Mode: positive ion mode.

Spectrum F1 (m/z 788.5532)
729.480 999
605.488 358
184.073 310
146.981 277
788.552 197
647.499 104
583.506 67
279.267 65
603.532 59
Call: Probably PC O-36:5, C44H80NO7P, as [M+Na]+. Retention time: 3310 s.

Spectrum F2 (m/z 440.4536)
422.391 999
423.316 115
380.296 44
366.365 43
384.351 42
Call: Best ion formula, uncertain: C27H58N3O+. A better scan would help confirm this. Some main peaks are unassigned, so the spectrum may be mixed. Retention time: 3298 s.

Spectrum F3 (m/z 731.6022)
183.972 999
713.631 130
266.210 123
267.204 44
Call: Best ion formula, uncertain: C41H84N2O6P+. A better scan would help confirm this. Some main peaks are unassigned, so the spectrum may be mixed. Retention time: 3288 s.

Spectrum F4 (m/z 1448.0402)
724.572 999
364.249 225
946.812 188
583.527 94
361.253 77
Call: Composition C82H149N2O14P2+; not identified further. This ion alone may not settle the call. Some main peaks are unassigned, so the spectrum may be mixed. Retention time: 3327 s.

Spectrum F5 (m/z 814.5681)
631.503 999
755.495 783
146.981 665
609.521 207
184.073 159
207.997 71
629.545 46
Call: Assigned ions: 755.495 C43H73NaO7P+, 207.997 C3H8NNaO6P+, 146.981 C2H5NaO4P+. Probably PC O-38:6, C46H82NO7P, as [M+Na]+. Retention time: 3283 s.

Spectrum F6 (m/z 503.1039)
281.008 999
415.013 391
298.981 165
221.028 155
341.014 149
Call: Likely siloxane background ion. A better scan would help confirm this. Retention time: 3339 s.

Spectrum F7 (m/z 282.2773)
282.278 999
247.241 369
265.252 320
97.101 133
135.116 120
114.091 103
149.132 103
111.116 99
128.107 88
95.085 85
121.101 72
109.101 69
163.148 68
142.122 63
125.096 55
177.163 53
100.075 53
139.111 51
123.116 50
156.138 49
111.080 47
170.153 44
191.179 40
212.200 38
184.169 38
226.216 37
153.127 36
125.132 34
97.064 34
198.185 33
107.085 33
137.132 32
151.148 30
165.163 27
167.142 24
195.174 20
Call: Peaks explained: 265.252 C18H33O+, 247.241 C18H31+, 135.116 C10H15+, 97.101 C7H13+. A weak lead: FA 18:1 amide, C18H35NO, [M+H]+. Retention time: 3288 s.

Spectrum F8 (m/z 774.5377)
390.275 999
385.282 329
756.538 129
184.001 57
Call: Composition C45H77NO7P+; not identified further. A better scan would help confirm this. Retention time: 3302 s.

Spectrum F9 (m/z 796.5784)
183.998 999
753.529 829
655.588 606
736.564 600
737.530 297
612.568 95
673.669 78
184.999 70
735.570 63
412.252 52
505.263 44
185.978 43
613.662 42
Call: Best ion formula, uncertain: C45H83NO8P+. Class: Glycerophospholipids. A better scan would help confirm this. Retention time: 3300 s.

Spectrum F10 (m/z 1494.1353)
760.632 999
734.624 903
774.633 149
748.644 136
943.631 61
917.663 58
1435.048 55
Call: Best ion formula, uncertain: C80H164N2NaO16P2+. This ion alone may not settle the call. Some main peaks are unassigned, so the spectrum may be mixed. Retention time: 3317 s.

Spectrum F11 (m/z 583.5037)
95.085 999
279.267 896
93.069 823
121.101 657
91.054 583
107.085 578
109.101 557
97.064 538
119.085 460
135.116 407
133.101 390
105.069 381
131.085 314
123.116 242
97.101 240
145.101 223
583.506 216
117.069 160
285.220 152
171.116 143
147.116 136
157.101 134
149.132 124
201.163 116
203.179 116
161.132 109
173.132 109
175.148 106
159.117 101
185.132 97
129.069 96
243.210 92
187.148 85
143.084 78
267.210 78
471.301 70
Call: Fragment formulas: 279.267 C19H35O+, 95.085 C7H11+, 93.069 C7H9+. Best ion formula, uncertain: C39H67O3+. Retention time: 3328 s.

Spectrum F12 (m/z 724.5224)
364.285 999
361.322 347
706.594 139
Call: Best ion formula, uncertain: C41H75NO7P+. A better scan would help confirm this. Retention time: 3305 s.

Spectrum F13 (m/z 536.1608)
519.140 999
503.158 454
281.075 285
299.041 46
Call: Likely siloxane background ion. A better scan would help confirm this. Retention time: 3334 s.

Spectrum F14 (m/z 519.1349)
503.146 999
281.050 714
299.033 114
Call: Likely siloxane background ion. A better scan would help confirm this. Retention time: 3342 s.

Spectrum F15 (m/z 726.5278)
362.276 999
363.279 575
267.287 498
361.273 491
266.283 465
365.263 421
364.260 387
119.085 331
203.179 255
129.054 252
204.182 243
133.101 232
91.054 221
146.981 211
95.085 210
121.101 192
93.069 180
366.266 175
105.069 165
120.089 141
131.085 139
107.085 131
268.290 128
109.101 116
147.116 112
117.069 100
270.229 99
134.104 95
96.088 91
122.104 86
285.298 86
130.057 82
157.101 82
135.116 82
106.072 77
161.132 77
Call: Best ion formula, uncertain: C41H75NO7P+. The selected precursor is its M+2 isotope peak. Retention time: 3323 s.

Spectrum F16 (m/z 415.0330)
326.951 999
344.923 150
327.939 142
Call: Likely inorganic or metal-containing ion. Retention time: 3338 s.

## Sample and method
Organism or sample type: Homo sapiens
Acquired on: LTQ Orbitrap Velos
Study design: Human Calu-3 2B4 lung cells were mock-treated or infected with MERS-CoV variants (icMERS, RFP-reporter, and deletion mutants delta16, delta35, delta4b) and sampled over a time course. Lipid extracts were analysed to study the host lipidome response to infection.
Method: lipidomics, positive mode
Treatment: MERS-CoV delta4b mutant infection
Material: Calu-3 2B4 cells
Time: 24 hours
Data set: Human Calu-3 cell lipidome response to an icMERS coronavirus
